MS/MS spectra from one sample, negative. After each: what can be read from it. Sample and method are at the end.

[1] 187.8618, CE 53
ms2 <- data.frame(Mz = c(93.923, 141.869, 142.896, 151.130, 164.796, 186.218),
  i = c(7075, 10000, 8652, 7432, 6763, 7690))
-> Reads as inorganic or metal-containing ion. RT = 16 s

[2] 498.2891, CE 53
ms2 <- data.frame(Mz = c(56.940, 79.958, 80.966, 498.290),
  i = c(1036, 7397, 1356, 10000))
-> Best ion formula, uncertain: C26H44NO6S-. RT = 68 s.
Candidates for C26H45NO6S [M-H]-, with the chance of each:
  CC=CCCC=CCCC=CC(O)C(CS(=O)(=O)O)NC(=O)C(O)CCC=CCCCCCC 0.12
  CC(CCC(=O)C(CN)S(=O)(=O)O)C1CCC2C3C(O)CC4CC(O)CCC4(C)C3CCC12C 0.05
  other 0.83
Annotated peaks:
  80.966 HO3S-
  498.290 C26H44NO6S- (precursor)

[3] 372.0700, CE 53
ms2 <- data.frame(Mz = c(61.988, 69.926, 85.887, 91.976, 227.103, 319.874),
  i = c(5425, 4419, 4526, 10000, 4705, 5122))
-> Reads as inorganic or metal-containing ion. RT = 69 s

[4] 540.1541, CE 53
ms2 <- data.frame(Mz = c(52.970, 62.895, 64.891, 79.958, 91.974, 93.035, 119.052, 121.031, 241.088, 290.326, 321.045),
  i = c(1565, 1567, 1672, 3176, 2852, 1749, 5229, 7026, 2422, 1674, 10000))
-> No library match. Formula: undetermined. RT = 111 s

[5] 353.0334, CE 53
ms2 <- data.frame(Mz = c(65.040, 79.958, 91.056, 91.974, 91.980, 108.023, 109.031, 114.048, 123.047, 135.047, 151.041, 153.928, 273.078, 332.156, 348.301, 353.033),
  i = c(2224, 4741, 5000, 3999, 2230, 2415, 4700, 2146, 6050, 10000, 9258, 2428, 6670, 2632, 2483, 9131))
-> Best ion formula, uncertain: C15H13O8S-. RT = 119 s.
Annotated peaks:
  65.040 C5H5-
  91.056 C7H7-
  114.048 C9H6-•
  123.047 C7H7O2-
  135.047 C8H7O2-
  151.041 C8H7O3-
  273.078 C15H13O5- (SO3 lost)
  353.033 C15H13O8S- (precursor)

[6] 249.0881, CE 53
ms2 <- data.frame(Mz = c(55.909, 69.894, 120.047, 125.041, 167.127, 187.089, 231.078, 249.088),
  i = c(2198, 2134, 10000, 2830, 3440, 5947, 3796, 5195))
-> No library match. Formula: undetermined. Precursor loses H2O to 231.078, C5H7NO3 to 120.047. RT = 131 s

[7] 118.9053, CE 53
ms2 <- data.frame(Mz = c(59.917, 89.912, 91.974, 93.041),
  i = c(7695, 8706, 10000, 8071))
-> Reads as inorganic or metal-containing ion. RT = 134 s

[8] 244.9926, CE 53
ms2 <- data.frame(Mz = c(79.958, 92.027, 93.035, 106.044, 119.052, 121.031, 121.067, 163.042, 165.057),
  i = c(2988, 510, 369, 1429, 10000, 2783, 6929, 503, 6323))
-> Best ion formula, uncertain: C9H7O6S-. The selected precursor is its M+2 isotope peak. The spectrum may be mixed. RT = 200 s

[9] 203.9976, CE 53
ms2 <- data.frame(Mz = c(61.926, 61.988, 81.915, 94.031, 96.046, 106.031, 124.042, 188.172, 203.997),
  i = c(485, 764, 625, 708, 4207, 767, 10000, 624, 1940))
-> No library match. Formula: undetermined. Precursor loses SO3 to 124.042. RT = 229 s

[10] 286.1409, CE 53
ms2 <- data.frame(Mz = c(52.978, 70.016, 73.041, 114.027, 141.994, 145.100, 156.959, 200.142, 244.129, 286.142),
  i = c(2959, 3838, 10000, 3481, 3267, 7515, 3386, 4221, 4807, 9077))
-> Best ion formula, uncertain: C12H20N3O5-. A better scan would help confirm this. RT = 242 s

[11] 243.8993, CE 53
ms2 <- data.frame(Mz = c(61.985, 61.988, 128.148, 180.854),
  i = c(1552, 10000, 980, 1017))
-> Reads as inorganic or metal-containing ion. RT = 242 s

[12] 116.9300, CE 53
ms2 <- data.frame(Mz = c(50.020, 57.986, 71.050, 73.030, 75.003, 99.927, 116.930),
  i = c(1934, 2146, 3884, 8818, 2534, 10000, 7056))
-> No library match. Formula: undetermined. The spectrum may be mixed. RT = 246 s

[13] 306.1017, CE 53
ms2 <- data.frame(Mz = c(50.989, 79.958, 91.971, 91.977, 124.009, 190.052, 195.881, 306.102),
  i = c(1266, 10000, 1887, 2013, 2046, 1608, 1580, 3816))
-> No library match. Formula candidates: C12H20NO6S- (40% of fragment height). RT = 252 s

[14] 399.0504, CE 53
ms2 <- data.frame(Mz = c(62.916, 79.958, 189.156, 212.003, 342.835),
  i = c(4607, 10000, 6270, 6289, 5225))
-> Reads as inorganic or metal-containing ion. RT = 282 s

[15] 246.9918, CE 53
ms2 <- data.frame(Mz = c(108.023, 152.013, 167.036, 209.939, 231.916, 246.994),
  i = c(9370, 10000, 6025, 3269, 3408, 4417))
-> Tentatively vanillic acid sulfateacid lactone, COc1cc(C(=O)O)ccc1OS(=O)(=O)O or a related isomer (C8H8O7S, [M-H]-). RT = 298 s

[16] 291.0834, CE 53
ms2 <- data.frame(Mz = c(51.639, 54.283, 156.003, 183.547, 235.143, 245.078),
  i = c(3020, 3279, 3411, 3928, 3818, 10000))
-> Best ion formula, uncertain: C16H13F2O3-. Some main peaks are unassigned, so the spectrum may be mixed. RT = 304 s

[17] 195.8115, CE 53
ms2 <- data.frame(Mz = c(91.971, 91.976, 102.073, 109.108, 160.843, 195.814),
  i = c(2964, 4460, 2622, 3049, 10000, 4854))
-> Reads as inorganic or metal-containing ion. RT = 358 s

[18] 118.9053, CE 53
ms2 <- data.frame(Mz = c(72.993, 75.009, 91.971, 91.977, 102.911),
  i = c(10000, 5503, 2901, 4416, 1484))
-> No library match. Formula: undetermined. The spectrum may be mixed. RT = 404 s

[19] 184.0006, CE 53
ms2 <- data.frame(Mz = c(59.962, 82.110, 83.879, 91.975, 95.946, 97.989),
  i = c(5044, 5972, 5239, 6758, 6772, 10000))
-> Reads as inorganic or metal-containing ion. RT = 407 s

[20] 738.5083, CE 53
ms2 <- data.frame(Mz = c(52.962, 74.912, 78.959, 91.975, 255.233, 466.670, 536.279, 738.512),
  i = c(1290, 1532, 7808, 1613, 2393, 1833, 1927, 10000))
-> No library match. Formula candidates: C41H73NO8P- (52% of fragment height). RT = 421 s

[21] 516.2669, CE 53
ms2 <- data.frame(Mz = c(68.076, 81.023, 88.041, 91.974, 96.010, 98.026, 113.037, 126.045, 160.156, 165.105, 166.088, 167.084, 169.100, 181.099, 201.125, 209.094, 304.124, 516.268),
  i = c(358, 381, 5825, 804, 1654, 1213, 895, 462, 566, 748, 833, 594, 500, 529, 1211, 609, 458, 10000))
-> Likely formula C22H39N5O9 ([M-H]-, ion C22H38N5O9-). RT = 540 s.
Annotated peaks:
  88.041 C3H6NO2-
  96.010 C4H2NO2-
  98.026 C4H4NO2-
  165.105 C9H13N2O-
  166.088 C9H12NO2-
  167.084 C8H11N2O2-
  169.100 C8H13N2O2-
  181.099 C9H13N2O2-
  201.125 C9H17N2O3-
  209.094 C10H13N2O3-
  516.268 C22H38N5O9- (precursor)

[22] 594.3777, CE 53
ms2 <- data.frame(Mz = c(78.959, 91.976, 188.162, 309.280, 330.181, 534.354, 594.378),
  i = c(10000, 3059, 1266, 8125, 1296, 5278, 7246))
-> Likely formula C28H56NO7P ([M+HCOO]-, ion C29H57NO9P-). RT = 550 s

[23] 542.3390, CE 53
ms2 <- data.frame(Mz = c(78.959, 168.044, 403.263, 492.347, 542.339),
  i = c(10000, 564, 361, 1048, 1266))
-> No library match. Formula candidates: C25H54NO7P2- (100% of fragment height). RT = 563 s

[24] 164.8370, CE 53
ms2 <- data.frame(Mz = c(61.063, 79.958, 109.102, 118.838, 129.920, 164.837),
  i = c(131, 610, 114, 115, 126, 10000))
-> Reads as inorganic or metal-containing ion. RT = 585 s

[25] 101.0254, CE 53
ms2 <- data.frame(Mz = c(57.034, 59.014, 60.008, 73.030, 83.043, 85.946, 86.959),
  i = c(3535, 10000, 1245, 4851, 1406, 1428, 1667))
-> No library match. Formula: undetermined. Precursor loses CO to 73.030. RT = 624 s

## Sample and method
Organism or sample type: Rattus norvegicus
Mass spectrometer: Thermo Q Exactive Orbitrap
Study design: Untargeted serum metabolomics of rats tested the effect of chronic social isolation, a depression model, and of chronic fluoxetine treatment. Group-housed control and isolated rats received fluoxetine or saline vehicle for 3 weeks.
Run details: time: 3 weeks treatment; health: chronic social isolation (depression model); material: serum; dose: 15 mg/kg/day; treatment: fluoxetine
Data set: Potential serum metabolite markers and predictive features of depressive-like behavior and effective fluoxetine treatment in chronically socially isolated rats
